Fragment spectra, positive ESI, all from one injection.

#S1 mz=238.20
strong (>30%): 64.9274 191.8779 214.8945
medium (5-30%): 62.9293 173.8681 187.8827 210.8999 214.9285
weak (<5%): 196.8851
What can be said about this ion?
Reads as inorganic or metal-containing ion. Confidence 0.80. RT = 12 s

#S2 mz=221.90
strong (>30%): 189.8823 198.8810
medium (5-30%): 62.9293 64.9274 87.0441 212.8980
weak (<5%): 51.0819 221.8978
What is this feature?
Reads as inorganic or metal-containing ion. Confidence 0.80. RT = 34 s

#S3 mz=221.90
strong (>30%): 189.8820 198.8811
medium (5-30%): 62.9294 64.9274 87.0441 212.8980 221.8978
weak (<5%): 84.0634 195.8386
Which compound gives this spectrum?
Reads as inorganic or metal-containing ion. Confidence 0.80. RT = 12 s

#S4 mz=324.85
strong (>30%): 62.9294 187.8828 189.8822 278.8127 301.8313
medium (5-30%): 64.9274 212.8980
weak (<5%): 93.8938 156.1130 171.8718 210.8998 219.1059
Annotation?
Reads as inorganic or metal-containing ion. Confidence 0.80. RT = 23 s

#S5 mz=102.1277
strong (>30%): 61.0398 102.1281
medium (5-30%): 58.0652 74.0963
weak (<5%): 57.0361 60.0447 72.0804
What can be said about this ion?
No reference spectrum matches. No confident formula. Fragments with one fitting formula: 74.0963 C4H12N+, 72.0804 C4H10N+, 58.0652 C3H8N+. RT = 40 s

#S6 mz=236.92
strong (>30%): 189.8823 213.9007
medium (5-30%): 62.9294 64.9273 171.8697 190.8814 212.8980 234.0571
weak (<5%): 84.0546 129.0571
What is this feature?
Reads as inorganic or metal-containing ion. Confidence 0.80. RT = 27 s

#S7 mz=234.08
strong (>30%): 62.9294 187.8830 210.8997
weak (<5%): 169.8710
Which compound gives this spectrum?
Reads as inorganic or metal-containing ion. Confidence 0.80. RT = 37 s

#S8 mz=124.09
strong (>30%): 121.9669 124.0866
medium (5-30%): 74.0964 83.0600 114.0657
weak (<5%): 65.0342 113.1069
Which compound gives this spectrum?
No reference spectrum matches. No confident formula. Fragments with one fitting formula: 74.0964 C4H12N+. RT = 26 s

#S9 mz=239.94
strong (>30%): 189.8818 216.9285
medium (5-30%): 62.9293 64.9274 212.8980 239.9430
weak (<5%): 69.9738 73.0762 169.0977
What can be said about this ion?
Reads as inorganic or metal-containing ion. Confidence 0.80. RT = 12 s

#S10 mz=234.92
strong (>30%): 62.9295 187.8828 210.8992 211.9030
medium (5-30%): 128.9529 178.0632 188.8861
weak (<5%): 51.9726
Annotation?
Reads as inorganic or metal-containing ion. Confidence 0.80. RT = 26 s

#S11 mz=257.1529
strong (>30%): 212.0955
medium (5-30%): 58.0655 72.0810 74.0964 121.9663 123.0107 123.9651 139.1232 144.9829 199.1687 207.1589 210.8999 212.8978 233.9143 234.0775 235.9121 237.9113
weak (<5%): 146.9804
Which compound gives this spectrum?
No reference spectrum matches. No confident formula. Fragments with one fitting formula: 139.1232 C8H15N2+, 74.0964 C4H12N+, 72.0810 C4H10N+, 58.0655 C3H8N+. RT = 41 s

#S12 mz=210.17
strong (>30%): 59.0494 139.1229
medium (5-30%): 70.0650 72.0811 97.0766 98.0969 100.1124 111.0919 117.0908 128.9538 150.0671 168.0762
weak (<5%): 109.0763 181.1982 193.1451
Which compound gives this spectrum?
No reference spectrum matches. No confident formula. Fragments with one fitting formula: 139.1229 C8H15N2+, 111.0919 C6H11N2+, 97.0766 C5H9N2+. RT = 23 s

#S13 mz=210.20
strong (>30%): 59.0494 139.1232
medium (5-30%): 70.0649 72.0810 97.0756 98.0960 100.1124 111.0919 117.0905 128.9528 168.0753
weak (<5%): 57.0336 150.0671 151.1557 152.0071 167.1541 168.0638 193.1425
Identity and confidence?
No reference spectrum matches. No confident formula. RT = 37 s

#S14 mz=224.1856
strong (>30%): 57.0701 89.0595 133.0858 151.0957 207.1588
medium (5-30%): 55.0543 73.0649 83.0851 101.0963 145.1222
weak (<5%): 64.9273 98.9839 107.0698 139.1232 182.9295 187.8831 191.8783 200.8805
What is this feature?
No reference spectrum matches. No confident formula. RT = 17 s

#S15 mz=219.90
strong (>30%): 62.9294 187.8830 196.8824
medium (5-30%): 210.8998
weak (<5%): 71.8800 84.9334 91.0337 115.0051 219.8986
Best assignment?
Reads as inorganic or metal-containing ion. Confidence 0.80. RT = 44 s

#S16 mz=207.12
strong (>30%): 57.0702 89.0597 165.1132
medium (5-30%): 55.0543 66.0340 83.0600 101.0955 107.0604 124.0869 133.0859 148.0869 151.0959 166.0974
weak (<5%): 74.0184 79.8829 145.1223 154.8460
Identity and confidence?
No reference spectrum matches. No confident formula. Fragments with one fitting formula: 133.0859 C6H13O3+, 124.0869 C6H10N3+, 83.0600 C4H7N2+, 66.0340 C4H4N+, 57.0702 C4H9+, 55.0543 C4H7+. Often a marker: 133.0859 (polyethylene glycol unit); isomers are possible. RT = 26 s

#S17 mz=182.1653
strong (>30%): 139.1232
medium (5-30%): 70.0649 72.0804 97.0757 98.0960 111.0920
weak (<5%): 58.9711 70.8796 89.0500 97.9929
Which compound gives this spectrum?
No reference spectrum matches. No confident formula. Fragments with one fitting formula: 139.1232 C8H15N2+, 111.0920 C6H11N2+, 98.0960 C6H12N+, 97.0757 C5H9N2+, 72.0804 C4H10N+, 70.0649 C4H8N+. RT = 22 s

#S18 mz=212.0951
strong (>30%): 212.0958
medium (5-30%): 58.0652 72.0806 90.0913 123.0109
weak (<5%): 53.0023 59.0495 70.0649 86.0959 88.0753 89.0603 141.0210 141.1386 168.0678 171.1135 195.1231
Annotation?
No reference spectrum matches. No confident formula. Fragments with one fitting formula: 90.0913 C4H12NO+, 88.0753 C4H10NO+, 86.0959 C5H12N+, 72.0806 C4H10N+, 70.0649 C4H8N+, 59.0495 C3H7O+, 58.0652 C3H8N+. RT = 48 s

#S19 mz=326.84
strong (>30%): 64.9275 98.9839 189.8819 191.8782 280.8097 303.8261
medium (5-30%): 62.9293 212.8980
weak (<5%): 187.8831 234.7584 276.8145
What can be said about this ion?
Reads as inorganic or metal-containing ion. Confidence 0.80. RT = 11 s

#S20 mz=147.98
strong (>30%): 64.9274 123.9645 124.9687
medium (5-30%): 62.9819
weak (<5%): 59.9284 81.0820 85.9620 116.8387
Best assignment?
Reads as inorganic or metal-containing ion. Confidence 0.80. RT = 42 s

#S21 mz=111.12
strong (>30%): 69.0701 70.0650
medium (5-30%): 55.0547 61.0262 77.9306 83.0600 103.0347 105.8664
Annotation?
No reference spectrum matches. No confident formula. RT = 30 s

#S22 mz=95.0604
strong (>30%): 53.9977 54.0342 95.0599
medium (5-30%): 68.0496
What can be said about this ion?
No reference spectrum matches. No confident formula. Fragments with one fitting formula: 68.0496 C4H6N+, 54.0342 C3H4N+. RT = 35 s

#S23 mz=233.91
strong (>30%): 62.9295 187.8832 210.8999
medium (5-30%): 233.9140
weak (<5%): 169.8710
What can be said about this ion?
Reads as inorganic or metal-containing ion. Confidence 0.80. RT = 47 s

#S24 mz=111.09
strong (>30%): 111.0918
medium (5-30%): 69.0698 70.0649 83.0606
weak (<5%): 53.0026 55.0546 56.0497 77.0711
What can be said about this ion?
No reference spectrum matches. No confident formula. Fragments with one fitting formula: 83.0606 C4H7N2+, 70.0649 C4H8N+, 69.0698 C5H9+, 56.0497 C3H6N+. Often a marker: 70.0649 (proline immonium); isomers are possible. RT = 39 s

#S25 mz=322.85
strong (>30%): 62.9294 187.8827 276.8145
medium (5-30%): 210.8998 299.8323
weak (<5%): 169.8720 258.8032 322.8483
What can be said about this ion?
Reads as inorganic or metal-containing ion. Confidence 0.80. RT = 40 s

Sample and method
Organism or sample type: Homo sapiens
Acquired on: Q Exactive
Study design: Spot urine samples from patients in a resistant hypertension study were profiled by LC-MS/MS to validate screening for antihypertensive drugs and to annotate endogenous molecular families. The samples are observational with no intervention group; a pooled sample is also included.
Sample: method: pHILIC, Q Exactive, positive mode MS/MS; smoking: NonSmoker; extract: chloroform/methanol/water (1:3:1); clinical group: resistant hypertension patients; material: urine
Data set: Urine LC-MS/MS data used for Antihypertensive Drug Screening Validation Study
